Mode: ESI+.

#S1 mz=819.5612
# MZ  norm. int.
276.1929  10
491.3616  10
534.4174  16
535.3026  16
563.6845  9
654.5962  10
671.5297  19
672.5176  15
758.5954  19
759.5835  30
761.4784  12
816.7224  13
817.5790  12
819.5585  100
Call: Formula: undetermined. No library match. Retention time: 658 s.

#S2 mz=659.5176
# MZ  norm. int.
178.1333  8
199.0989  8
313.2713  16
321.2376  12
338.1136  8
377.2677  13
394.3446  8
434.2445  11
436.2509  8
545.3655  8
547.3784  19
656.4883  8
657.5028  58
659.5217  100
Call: Tentative composition C39H72NaO6+. This scan alone may not settle the call. Retention time: 637 s.

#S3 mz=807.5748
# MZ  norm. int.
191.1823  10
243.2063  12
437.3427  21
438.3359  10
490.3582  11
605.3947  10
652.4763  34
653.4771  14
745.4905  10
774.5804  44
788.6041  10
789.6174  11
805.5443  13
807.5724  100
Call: Tentative composition C46H81NO8P+. The selected precursor is its M+1 isotope peak. Retention time: 640 s.

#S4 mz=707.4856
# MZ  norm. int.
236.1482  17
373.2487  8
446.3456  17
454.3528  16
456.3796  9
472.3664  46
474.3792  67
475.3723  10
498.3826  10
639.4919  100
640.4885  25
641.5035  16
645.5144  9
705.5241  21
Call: Tentative composition C39H72KO8+. Another ion of the same compound would help confirm this. Retention time: 666 s.

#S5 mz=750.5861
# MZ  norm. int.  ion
184.0727  4
236.1476  5
467.3726  7  C28H51O5+
474.3760  21
475.3901  4
493.3810  6
494.3454  10  C28H48NO6+
495.3523  6
732.5781  100  C44H78NO7+ loss of H2O
733.5768  42
734.5872  16
747.5787  6
748.5768  15
750.5883  9  precursor
Call: Tentative composition C44H80NO8+. This scan alone may not settle the call. Confidence 0.74. Retention time: 590 s.

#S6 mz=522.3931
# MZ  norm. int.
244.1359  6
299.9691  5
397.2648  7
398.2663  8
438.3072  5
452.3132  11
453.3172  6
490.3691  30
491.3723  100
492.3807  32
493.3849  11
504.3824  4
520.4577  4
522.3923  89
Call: Formula candidates: C27H57NO6P+, score 0.51. If right, neutral C27H56NO6P, [M+H]+. Under C27H57NO6P+: assigned ions: 504.3824 C27H55NO5P+, 492.3807 C26H55NO5P+, 452.3132 C22H47NO6P+, 398.2663 C18H41NO6P+. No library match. Retention time: 642 s.

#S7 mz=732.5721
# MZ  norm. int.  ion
236.1505  7
456.3666  15
472.3597  4
474.3762  100  C26H52NO6+
475.3831  5
480.3703  10
498.3784  34
499.3762  4  C30H52NaO4+
621.4839  4
645.5118  8
646.5071  5
658.5407  3
730.5694  3
732.5775  5  precursor
Call: Tentative composition C42H79NNaO7+. Another ion of the same compound would help confirm this. Confidence 0.64. Retention time: 674 s.

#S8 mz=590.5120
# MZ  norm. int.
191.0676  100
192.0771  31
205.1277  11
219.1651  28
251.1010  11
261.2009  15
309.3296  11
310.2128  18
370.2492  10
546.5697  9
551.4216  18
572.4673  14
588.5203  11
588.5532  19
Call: Tentative composition C37H68NO4+. This scan alone may not settle the call. Some main peaks are unassigned, so the spectrum may be mixed. Retention time: 703 s.

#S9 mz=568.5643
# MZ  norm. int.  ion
266.2853  31
281.2794  10
282.2764  11
284.2953  78  C18H38NO+
285.2962  17
287.2879  9
310.3078  10
422.1715  11
532.5408  12
534.2645  10
550.5537  100  C36H72NO2+ loss of H2O
551.5544  24
552.5692  12
566.5625  15
Call: A weak lead: Cer 36:0;O2, C36H73NO3, [M+H]+. This scan alone may not settle the call. Confidence 0.52. Retention time: 719 s.

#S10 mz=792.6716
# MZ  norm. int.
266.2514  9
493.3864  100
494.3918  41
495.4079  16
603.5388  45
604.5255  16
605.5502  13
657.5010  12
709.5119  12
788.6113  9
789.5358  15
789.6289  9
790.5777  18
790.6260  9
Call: Tentative composition C48H90NO7+. Retention time: 616 s.

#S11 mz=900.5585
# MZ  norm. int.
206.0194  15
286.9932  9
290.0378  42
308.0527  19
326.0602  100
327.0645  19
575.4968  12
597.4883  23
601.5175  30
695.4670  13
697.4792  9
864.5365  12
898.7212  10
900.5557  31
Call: The ion is C45H84NNaO13P+. Retention time: 726 s.

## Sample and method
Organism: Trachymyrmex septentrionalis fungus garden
Acquired on: maXis
Study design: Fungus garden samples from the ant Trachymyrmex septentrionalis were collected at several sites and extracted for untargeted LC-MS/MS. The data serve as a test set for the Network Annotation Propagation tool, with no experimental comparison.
Method: C18 reversed phase, ESI, maXis Q-TOF
Extract: dichloromethane/methanol
Material: fungus garden
Study: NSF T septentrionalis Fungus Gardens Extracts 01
